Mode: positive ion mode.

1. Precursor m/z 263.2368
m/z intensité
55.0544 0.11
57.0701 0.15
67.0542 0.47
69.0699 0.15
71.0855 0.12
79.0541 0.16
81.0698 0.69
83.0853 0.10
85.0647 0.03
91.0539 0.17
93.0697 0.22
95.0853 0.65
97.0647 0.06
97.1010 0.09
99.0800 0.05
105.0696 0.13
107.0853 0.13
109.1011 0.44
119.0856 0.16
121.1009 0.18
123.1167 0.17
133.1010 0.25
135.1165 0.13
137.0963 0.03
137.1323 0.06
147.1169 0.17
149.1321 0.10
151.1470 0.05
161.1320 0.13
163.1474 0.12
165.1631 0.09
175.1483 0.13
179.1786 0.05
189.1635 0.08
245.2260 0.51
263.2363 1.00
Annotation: Ion formula C18H31O+; adduct and structure open. Class: Fatty Acyls. Retention time: 558 s.
Peak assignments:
- 263.2363 = C18H31O+ precursor
- 245.2260 = C18H29+
- 189.1635 = C14H21+
- 179.1786 = C13H23+
- 175.1483 = C13H19+
- 165.1631 = C12H21+
- 163.1474 = C12H19+
- 161.1320 = C12H17+
- 151.1470 = C11H19+
- 149.1321 = C11H17+
- 147.1169 = C11H15+
- 137.1323 = C10H17+
- 137.0963 = C9H13O+
- 135.1165 = C10H15+
- 133.1010 = C10H13+
- 123.1167 = C9H15+
- 121.1009 = C9H13+
- 119.0856 = C9H11+
- 109.1011 = C8H13+
- 107.0853 = C8H11+
- 105.0696 = C8H9+
- 99.0800 = C6H11O+
- 97.1010 = C7H13+
- 97.0647 = C6H9O+
- 95.0853 = C7H11+
- 93.0697 = C7H9+
- 91.0539 = C7H7+
- 85.0647 = C5H9O+
- 83.0853 = C6H11+
- 81.0698 = C6H9+
- 79.0541 = C6H7+
- 71.0855 = C5H11+
- 69.0699 = C5H9+
- 67.0542 = C5H7+
- 57.0701 = C4H9+
- 55.0544 = C4H7+

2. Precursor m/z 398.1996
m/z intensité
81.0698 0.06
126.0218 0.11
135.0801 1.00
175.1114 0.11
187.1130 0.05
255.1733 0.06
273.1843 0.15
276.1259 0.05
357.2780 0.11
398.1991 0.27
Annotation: Formula candidates: C20H32NO5S+, score 0.81. Top candidate: [M+H]+ of C20H31NO5S. If C20H32NO5S+: main product ions: 276.1259 C12H22NO4S+, 273.1843 C18H25O2+, 255.1733 C18H23O+, 175.1114 C12H15O+, 135.0801 C9H11O+, 126.0218 C2H8NO3S+, 81.0698 C6H9+. Retention time: 372 s.

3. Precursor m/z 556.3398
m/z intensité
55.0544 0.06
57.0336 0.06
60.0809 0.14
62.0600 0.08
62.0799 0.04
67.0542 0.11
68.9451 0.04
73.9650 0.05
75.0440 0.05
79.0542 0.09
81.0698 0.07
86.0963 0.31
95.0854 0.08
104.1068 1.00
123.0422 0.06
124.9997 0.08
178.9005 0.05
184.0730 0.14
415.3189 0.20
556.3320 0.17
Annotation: Ion formula probably C29H51NO7P+. Retention time: 473 s.
Peak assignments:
- 556.3320 = C29H51NO7P+ precursor
- 415.3189 = C27H43O3+
- 184.0730 = C5H15NO4P+
- 124.9997 = C2H6O4P+
- 104.1068 = C5H14NO+
- 95.0854 = C7H11+
- 86.0963 = C5H12N+
- 81.0698 = C6H9+
- 79.0542 = C6H7+
- 75.0440 = C3H7O2+
- 67.0542 = C5H7+
- 62.0600 = C2H8NO+
- 60.0809 = C3H10N+
- 57.0336 = C3H5O+
- 55.0544 = C4H7+

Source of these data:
Species: Mus musculus
Mass spectrometer: Q Exactive
Dataset: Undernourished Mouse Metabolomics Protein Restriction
